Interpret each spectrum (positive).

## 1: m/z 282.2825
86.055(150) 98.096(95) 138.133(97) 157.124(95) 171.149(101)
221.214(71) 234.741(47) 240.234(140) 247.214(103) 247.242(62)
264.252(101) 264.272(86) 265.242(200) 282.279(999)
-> Losses from the precursor: H2O to 264.272, C3H6 to 240.234. No formula scored well. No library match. Retention time: 7.3 min.

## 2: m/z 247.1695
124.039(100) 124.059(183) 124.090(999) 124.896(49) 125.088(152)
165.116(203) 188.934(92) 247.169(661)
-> Best ion formula, uncertain: C16H23O2+. A better scan would help confirm this. Retention time: 7.6 min.

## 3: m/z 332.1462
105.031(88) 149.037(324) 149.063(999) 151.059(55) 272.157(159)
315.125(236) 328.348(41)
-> Best ion formula, uncertain: C18H22NO5+. A better scan would help confirm this. Some main peaks are unassigned, so the spectrum may be mixed. Retention time: 7.7 min.

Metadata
Mass spectrometer: maXis
Study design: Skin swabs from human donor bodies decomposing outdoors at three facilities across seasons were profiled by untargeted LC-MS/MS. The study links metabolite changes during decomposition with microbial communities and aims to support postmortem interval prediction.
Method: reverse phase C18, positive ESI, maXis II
Run type: blank
Data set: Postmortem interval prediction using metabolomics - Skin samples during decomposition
